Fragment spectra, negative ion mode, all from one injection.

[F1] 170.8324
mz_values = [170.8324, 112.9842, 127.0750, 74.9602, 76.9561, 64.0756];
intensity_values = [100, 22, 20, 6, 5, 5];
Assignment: Reads as inorganic or metal-containing ion. The spectrum may be mixed. Retention time: 27.0 min. Energy setting: 21.5.

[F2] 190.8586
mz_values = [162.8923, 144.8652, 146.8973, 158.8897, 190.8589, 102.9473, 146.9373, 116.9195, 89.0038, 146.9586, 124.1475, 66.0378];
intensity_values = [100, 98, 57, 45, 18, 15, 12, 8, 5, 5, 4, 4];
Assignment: Reads as inorganic or metal-containing ion. The spectrum may be mixed. Retention time: 27.1 min. Energy setting: 21.5.

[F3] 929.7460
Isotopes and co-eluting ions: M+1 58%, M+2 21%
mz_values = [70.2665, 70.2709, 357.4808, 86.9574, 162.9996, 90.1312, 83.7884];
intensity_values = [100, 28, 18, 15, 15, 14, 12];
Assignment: Tentative composition C57H101O9-. A better scan would help confirm this. Some main peaks are unassigned, so the spectrum may be mixed. Retention time: 27.1 min. Energy setting: 21.5.

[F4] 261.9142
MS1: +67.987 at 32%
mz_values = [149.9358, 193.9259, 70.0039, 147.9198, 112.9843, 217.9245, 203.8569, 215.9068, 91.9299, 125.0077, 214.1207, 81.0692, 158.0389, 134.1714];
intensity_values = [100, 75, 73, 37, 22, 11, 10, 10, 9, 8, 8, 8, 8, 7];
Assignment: Reads as inorganic or metal-containing ion. Retention time: 27.1 min. Energy setting: 21.5.

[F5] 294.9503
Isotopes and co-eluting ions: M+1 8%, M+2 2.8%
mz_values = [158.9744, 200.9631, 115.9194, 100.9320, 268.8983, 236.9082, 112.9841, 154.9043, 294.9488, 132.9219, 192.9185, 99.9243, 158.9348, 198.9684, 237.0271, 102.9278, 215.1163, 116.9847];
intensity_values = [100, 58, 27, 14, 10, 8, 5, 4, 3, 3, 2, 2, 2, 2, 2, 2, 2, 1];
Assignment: Reads as inorganic or metal-containing ion. Retention time: 27.0 min. Energy setting: 21.5.

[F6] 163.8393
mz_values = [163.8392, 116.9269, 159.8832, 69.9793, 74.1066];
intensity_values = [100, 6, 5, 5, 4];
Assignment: Reads as inorganic or metal-containing ion. Retention time: 27.1 min. Energy setting: 21.5.

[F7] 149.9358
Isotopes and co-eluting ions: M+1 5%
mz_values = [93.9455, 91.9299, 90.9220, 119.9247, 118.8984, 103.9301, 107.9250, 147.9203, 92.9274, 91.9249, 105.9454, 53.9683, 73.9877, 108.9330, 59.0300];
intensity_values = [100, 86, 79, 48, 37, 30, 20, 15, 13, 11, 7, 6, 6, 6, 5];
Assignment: Reads as inorganic or metal-containing ion. Retention time: 27.1 min. Energy setting: 21.5.

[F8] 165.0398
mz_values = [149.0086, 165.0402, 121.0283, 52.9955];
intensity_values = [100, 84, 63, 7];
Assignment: Tentative composition C5H9O6-. A better scan would help confirm this. The spectrum may be mixed. Retention time: 27.1 min. Energy setting: 21.5.
Fragment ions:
  165.0402 = C5H9O6- precursor
  149.0086 = C4H5O6- loss of CH4

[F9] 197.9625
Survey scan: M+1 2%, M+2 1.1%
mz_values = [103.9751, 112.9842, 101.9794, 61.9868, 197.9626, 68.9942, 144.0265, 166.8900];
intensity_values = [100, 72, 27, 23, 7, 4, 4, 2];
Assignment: Reads as inorganic or metal-containing ion. Retention time: 27.1 min. Energy setting: 21.5.

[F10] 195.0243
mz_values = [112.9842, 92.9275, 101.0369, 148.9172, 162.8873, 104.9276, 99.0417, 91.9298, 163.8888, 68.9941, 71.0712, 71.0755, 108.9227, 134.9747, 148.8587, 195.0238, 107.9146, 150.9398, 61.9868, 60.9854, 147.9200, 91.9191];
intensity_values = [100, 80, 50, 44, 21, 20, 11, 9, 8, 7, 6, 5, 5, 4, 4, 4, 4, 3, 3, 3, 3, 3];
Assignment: Reads as inorganic or metal-containing ion. The spectrum may be mixed. Retention time: 27.1 min. Energy setting: 21.5.

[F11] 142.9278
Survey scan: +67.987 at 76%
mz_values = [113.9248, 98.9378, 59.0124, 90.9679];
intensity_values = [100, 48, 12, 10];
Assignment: Reads as inorganic or metal-containing ion. A better scan would help confirm this. Retention time: 27.0 min. Energy setting: 21.5.

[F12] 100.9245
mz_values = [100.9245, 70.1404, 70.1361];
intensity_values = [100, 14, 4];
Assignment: Reads as inorganic or metal-containing ion. A better scan would help confirm this. The spectrum may be mixed. Retention time: 27.0 min. Energy setting: 21.5.

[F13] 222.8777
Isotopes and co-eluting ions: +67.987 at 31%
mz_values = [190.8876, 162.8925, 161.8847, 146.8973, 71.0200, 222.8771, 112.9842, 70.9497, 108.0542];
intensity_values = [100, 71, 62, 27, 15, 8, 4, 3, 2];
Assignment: Reads as inorganic or metal-containing ion. Retention time: 27.1 min. Energy setting: 21.5.

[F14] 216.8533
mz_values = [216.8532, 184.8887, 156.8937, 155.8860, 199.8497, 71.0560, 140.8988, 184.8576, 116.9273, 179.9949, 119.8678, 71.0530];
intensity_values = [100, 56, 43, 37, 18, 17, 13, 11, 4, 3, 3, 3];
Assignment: Reads as inorganic or metal-containing ion. The spectrum may be mixed. Retention time: 27.0 min. Energy setting: 21.5.

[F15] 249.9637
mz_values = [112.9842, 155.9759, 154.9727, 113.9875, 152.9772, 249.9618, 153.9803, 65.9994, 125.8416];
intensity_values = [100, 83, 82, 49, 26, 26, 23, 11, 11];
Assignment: Reads as inorganic or metal-containing ion. The spectrum may be mixed. Retention time: 27.1 min. Energy setting: 21.5.

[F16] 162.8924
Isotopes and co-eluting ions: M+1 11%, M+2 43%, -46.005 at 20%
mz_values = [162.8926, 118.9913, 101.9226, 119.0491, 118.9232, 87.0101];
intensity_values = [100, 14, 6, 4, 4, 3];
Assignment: Reads as inorganic or metal-containing ion. A better scan would help confirm this. Retention time: 27.1 min. Energy setting: 21.5.

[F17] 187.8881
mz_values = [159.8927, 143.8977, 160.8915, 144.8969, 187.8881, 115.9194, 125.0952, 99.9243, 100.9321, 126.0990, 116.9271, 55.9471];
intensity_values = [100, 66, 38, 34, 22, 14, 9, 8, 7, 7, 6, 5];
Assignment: Reads as inorganic or metal-containing ion. Retention time: 27.1 min. Energy setting: 21.5.

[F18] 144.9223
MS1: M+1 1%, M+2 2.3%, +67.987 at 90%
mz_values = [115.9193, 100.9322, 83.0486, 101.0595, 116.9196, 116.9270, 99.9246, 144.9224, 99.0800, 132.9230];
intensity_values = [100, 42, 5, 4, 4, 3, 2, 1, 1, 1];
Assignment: Reads as inorganic or metal-containing ion. Retention time: 27.1 min. Energy setting: 21.5.

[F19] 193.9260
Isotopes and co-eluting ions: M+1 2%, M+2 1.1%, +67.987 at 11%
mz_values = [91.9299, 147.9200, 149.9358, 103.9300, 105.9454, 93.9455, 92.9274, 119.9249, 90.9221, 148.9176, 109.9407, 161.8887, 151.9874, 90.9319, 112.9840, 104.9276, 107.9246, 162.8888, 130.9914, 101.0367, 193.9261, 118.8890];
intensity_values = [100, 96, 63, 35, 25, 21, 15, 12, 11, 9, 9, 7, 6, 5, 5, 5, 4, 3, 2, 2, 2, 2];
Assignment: Reads as inorganic or metal-containing ion. Retention time: 27.1 min. Energy setting: 21.5.

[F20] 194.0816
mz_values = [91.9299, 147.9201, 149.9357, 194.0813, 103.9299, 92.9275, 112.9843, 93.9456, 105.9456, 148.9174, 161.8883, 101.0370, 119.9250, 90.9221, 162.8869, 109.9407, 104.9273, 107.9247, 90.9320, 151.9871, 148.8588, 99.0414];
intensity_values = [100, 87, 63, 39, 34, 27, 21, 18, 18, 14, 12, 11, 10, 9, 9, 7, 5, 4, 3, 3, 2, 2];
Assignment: Reads as inorganic or metal-containing ion. The spectrum may be mixed. Retention time: 27.1 min. Energy setting: 21.5.

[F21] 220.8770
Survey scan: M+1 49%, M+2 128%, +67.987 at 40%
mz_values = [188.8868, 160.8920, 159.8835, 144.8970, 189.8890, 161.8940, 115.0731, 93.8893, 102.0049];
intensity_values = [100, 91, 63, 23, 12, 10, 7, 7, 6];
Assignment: Reads as inorganic or metal-containing ion. Retention time: 27.1 min. Energy setting: 21.5.

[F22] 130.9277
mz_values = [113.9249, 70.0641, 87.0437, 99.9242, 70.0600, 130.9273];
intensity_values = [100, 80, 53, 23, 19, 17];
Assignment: Reads as inorganic or metal-containing ion. A better scan would help confirm this. The spectrum may be mixed. Retention time: 27.0 min. Energy setting: 21.5.

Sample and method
Source: Solanum lycopersicum
Mass spectrometer: Thermo Q Exactive Plus Orbitrap
Preparation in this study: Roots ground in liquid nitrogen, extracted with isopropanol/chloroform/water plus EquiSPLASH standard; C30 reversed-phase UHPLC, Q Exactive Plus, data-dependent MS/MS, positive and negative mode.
Treatment: hypoxia (48 h waterlogging)
Extract: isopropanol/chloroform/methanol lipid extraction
Method: C30 reversed phase, negative mode
Material: roots
Strain: Moneymaker
Dataset: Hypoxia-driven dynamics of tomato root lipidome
